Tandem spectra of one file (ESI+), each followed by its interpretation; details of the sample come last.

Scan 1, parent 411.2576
70.064:17[C4H8N+] 116.070:11[C5H10NO2+] 213.123:100[C10H17N2O3+ (loss of C10H18N2O2)]
ID: [M+H]+ of C20H34N4O5; probably CC(C)C(N)C(=O)NC(C(=O)N1CCCC1C(=O)N1CCCC1C(=O)O)C(C)C or a near isomer. Class: Polypeptides. It comes off at 1.9 min.
Possible structures for C20H34N4O5 [M+H]+ (probability): 75% CC(C)C(N)C(=O)NC(C(=O)N1CCCC1C(=O)N1CCCC1C(=O)O)C(C)C | 25% none of these

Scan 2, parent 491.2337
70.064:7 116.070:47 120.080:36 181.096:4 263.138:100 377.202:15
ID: By mass alone: 116.070 C5H10NO2+, 70.064 C4H8N+. It comes off at 2.9 min.

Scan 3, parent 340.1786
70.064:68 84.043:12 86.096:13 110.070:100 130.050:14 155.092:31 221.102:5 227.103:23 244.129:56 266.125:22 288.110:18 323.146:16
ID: By mass alone: 86.096 C5H12N+, 70.064 C4H8N+. It comes off at 1.0 min.

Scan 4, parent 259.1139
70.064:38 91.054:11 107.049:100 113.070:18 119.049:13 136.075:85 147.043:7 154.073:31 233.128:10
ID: By mass alone: 70.064 C4H8N+. It comes off at 1.7 min.

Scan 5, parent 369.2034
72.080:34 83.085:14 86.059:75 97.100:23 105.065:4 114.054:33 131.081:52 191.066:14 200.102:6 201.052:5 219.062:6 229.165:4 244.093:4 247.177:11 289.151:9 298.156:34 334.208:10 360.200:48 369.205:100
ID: By mass alone: 97.100 C7H13+, 86.059 C4H8NO+, 83.085 C6H11+, 72.080 C4H10N+. It comes off at 1.3 min.

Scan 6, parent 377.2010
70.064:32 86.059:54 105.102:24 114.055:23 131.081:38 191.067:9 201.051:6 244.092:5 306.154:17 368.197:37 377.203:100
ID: By mass alone: 105.102 C4H13N2O+, 86.059 C4H8NO+, 70.064 C4H8N+. It comes off at 2.3 min.

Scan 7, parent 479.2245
84.959:12 229.154:9 253.086:6 281.079:17 283.105:100 299.091:20 317.100:5[C16H14N4NaO2+ (loss of C8H18O3)]
ID: Tentatively Mabetailiamide, CC(C)C1NC(=O)C2CCCN2C(=O)C(Cc2ccc(O)cc2)NC(=O)C2CCCN2C1=O or a related isomer (C24H32N4O5, [M+Na]+). Class: Carboxylic acids and derivatives. This ion alone may not settle the call. It comes off at 1.9 min.

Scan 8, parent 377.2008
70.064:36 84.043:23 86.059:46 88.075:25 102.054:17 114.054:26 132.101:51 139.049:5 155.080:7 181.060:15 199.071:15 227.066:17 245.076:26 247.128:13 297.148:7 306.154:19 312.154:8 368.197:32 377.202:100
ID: By mass alone: 102.054 C4H8NO2+, 88.075 C4H10NO+, 86.059 C4H8NO+, 70.064 C4H8N+. It comes off at 1.0 min.

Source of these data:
Species: Burkholderia dolosa
Acquired on: impact II
Medium: LB
Time: 48 h
Treatment: untreated control
Extract: solid-phase extraction
Strain: AU0645
Title: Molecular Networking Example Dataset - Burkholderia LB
Keywords: Burkholderia, ornibactin
Repository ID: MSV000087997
